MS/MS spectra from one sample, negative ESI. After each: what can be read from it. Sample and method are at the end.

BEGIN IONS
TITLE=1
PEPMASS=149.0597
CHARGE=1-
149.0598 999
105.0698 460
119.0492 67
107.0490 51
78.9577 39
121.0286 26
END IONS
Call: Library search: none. No formula scored well. Neutral losses: CH2O to 119.0492, C2H2O to 107.0490, CO2 to 105.0698. Small ions: 107.0490 C7H7O-, 105.0698 C8H9-. RT = 2.2 min Collision energy 35.

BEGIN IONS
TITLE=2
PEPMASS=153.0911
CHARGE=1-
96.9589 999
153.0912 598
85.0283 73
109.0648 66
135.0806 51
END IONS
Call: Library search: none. No formula scored well. Small ions: 135.0806 C9H11O-, 109.0648 C7H9O-, 85.0283 C4H5O2-. RT = 1.9 min Collision energy 35.

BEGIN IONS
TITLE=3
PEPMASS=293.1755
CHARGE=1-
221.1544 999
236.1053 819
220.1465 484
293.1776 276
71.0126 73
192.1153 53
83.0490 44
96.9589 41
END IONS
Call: Ion formula C17H25O4-; adduct and structure open. A better scan would help confirm this. RT = 2.1 min Collision energy 35.

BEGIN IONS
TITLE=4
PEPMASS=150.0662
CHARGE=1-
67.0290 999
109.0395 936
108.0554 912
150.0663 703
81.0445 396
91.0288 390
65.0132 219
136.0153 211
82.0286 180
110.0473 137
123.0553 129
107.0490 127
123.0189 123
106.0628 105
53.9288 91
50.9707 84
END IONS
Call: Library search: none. No formula scored well. Neutral losses: HCN to 123.0553, C2H2O to 108.0554. Small ions: 123.0553 C6H7N2O-, 109.0395 C5H5N2O-, 108.0554 C5H6N3-, 107.0490 C7H7O-, 91.0288 C5H3N2-, 82.0286 C4H4NO-, 81.0445 C4H5N2-, 67.0290 C3H3N2-. RT = 2.0 min Collision energy 35.

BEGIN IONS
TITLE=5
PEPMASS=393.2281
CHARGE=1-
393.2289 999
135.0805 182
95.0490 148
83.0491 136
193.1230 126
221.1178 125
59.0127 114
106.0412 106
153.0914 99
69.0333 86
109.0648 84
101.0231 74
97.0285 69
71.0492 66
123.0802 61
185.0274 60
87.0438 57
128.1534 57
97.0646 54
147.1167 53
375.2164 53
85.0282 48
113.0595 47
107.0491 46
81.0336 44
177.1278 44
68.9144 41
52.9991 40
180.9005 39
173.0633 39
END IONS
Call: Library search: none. No formula scored well. Small ions: 147.1167 C11H15-, 135.0805 C9H11O-, 123.0802 C8H11O-, 113.0595 C6H9O2-, 109.0648 C7H9O-, 107.0491 C7H7O-, 101.0231 C4H5O3-, 97.0285 C5H5O2-, 87.0438 C4H7O2-, 85.0282 C4H5O2-, 81.0336 C5H5O-, 59.0127 C2H3O2-. RT = 2.1 min Collision energy 35.

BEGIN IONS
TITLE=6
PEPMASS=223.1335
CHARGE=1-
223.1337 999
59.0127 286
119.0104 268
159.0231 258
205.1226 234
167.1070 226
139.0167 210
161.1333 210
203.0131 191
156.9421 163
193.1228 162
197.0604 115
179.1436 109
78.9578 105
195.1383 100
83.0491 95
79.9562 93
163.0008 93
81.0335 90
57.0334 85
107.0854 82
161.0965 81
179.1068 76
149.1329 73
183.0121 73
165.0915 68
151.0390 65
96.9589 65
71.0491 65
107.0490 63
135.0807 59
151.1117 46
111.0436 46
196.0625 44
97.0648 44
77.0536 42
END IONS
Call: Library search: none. No formula scored well. Neutral losses: C2H2O3 to 149.1329. Small ions: 151.1117 C10H15O-, 135.0807 C9H11O-, 107.0854 C8H11-, 107.0490 C7H7O-, 97.0648 C6H9O-, 59.0127 C2H3O2-, 57.0334 C3H5O-. RT = 2.0 min Collision energy 35.

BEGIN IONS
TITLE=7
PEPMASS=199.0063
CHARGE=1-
199.0064 999 precursor
135.0441 343 C8H7O2- (loss of O2S)
93.0334 26 C6H5O- (loss of C2H2O3S)
79.9561 23
155.1069 22
181.1227 20
137.0960 19
END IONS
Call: [M-H]- of C8H8O4S; best candidate, uncertain: 4-acetylbenzenesulfonic acid, CC(=O)c1ccc(S(=O)(=O)O)cc1. (p = 0.62) The spectrum may be mixed. RT = 2.1 min Collision energy 35.
Candidates for C8H8O4S [M-H]-, with the chance of each: 4-acetylbenzenesulfonic acid, CC(=O)c1ccc(S(=O)(=O)O)cc1: 62%; not listed: 38%

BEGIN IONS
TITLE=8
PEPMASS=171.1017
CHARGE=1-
171.1019 999 precursor
127.1118 162 C8H15O- (loss of CO2)
59.0126 79 C2H3O2- (loss of C7H12O)
96.9589 53
83.0490 49 C5H7O- (loss of C4H8O2)
153.0915 46 C9H13O2- (loss of H2O)
71.0490 39 C4H7O- (loss of C5H8O2)
65.0134 37
144.0558 33
125.0960 32 C8H13O- (loss of CH2O2)
99.0803 27 C6H11O- (loss of C3H4O2)
105.0446 26
109.0647 26 C7H9O- (loss of C2H6O2)
89.0133 23
130.0401 21
109.0284 21 C6H5O2- (loss of C3H10O)
127.0753 20 C7H11O2- (loss of C2H4O)
129.0451 17
81.0445 14
144.0191 12
71.0126 11 C3H3O2- (loss of C6H12O)
126.1169 9
66.0570 8
132.8909 7
63.0960 7
END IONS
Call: Ion formula C9H15O3-; adduct and structure open. A better scan would help confirm this. (p = 0.97). RT = 1.9 min Collision energy 35.

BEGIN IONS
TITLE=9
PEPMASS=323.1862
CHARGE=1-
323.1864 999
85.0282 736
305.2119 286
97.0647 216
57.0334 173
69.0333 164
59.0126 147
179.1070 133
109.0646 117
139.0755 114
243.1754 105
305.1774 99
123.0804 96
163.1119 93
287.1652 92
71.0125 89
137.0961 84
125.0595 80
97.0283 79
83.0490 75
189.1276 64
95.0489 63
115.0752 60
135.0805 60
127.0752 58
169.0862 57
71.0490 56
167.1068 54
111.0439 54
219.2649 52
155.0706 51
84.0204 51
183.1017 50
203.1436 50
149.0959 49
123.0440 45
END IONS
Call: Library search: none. No formula scored well. Small ions: 167.1068 C10H15O2-, 163.1119 C11H15O-, 149.0959 C10H13O-, 139.0755 C8H11O2-, 137.0961 C9H13O-, 135.0805 C9H11O-, 127.0752 C7H11O2-, 125.0595 C7H9O2-, 123.0804 C8H11O-, 123.0440 C7H7O2-, 115.0752 C6H11O2-, 111.0439 C6H7O2-, 109.0646 C7H9O-, 97.0283 C5H5O2-, 85.0282 C4H5O2-, 71.0125 C3H3O2-, 59.0126 C2H3O2-, 57.0334 C3H5O-. RT = 2.0 min Collision energy 35.

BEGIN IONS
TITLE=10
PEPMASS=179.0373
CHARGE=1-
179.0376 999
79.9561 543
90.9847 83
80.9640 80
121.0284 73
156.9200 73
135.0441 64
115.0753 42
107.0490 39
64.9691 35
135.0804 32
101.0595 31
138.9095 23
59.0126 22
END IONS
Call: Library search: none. Formula candidates: C6H11O4S- (59% of fragment height). Small ions: 115.0753 C6H11O2-. RT = 2.2 min Collision energy 35.

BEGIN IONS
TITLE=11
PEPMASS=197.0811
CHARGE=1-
153.0911 999 C9H13O2- (loss of CO2)
197.0813 709 precursor
179.1069 189
59.0126 155 C2H3O2- (loss of C8H10O2)
167.1067 136
83.0126 87 C4H3O2- (loss of C6H10O2)
153.1277 79
135.0807 78 C9H11O- (loss of CH2O3)
141.0911 66 C8H13O2- (loss of C2O2)
169.1227 58
83.0489 56 C5H7O- (loss of C5H6O3)
85.0282 50 C4H5O2- (loss of C6H8O2)
109.0646 44 C7H9O- (loss of C3H4O3)
78.9847 41
END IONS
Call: Ion formula probably C10H13O4-. Another ion of the same compound would help confirm this. (p = 0.59). RT = 2.1 min Collision energy 35.

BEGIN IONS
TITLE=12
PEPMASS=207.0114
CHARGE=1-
207.0115 999 precursor
143.0492 185 C10H7O- (loss of O2S)
79.9561 52
END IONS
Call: [M-H]- of C10H8O3S; best candidate, uncertain: 2-Naphthalenesulfonic acid, O=S(=O)(O)c1ccc2ccccc2c1. (p = 0.59). RT = 2.1 min Collision energy 35.
Candidates for C10H8O3S [M-H]-, with the chance of each: 2-Naphthalenesulfonic acid, O=S(=O)(O)c1ccc2ccccc2c1: 59%; 1-naphthalenesulfonate, O=S(=O)(O)c1cccc2ccccc12: 20%; not listed: 21%

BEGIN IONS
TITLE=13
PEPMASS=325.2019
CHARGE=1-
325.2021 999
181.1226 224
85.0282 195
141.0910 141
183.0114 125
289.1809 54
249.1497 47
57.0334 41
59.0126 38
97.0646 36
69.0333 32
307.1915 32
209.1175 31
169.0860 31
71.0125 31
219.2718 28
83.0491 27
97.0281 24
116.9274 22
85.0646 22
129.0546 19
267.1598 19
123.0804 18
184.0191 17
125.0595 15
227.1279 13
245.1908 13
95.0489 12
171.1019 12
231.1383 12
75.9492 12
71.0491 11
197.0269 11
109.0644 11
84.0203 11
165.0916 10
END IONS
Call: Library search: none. No formula scored well. Small ions: 169.0860 C9H13O3-, 141.0910 C8H13O2-, 129.0546 C6H9O3-, 125.0595 C7H9O2-, 123.0804 C8H11O-, 85.0282 C4H5O2-, 71.0125 C3H3O2-, 59.0126 C2H3O2-, 57.0334 C3H5O-. RT = 2.2 min Collision energy 35.

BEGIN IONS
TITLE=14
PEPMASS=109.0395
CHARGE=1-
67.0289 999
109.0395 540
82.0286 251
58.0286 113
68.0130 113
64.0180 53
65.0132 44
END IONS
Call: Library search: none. No formula scored well. Neutral losses: HCN to 82.0286, C2H2O to 67.0289. Small ions: 82.0286 C4H4NO-, 68.0130 C3H2NO-, 67.0289 C3H3N2-, 64.0180 C4H2N-. RT = 2.2 min Collision energy 35.

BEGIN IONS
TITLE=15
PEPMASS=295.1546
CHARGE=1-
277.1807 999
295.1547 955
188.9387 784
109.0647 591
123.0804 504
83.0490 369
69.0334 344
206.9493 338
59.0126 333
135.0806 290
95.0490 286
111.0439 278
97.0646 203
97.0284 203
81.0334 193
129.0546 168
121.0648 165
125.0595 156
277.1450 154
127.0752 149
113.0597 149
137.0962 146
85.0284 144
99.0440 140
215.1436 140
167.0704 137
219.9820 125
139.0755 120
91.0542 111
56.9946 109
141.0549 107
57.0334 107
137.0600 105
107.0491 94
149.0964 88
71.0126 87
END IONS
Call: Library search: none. No formula scored well. Small ions: 167.0704 C9H11O3-, 149.0964 C10H13O-, 141.0549 C7H9O3-, 139.0755 C8H11O2-, 137.0962 C9H13O-, 137.0600 C8H9O2-, 135.0806 C9H11O-, 129.0546 C6H9O3-, 127.0752 C7H11O2-, 125.0595 C7H9O2-, 123.0804 C8H11O-, 121.0648 C8H9O-, 113.0597 C6H9O2-, 111.0439 C6H7O2-, 109.0647 C7H9O-, 107.0491 C7H7O-, 99.0440 C5H7O2-, 97.0284 C5H5O2-, 91.0542 C7H7-, 85.0284 C4H5O2-, 71.0126 C3H3O2-, 59.0126 C2H3O2-, 57.0334 C3H5O-. RT = 1.9 min Collision energy 35.

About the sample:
Instrument: Q Exactive
Preparation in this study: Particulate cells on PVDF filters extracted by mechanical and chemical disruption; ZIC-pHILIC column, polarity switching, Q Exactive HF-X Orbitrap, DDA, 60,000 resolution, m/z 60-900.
Method: HILIC negative mode DDA
Material: marine particulate matter on filter
Latitude and longitude as deposited: 48.15 N, 123.01 W
Time: 48 hours
Setting: Puget Sound seawater, 8 m depth, summer
Treatment: 13C7,15N-labelled homarine
Dose: 90 nM
Title: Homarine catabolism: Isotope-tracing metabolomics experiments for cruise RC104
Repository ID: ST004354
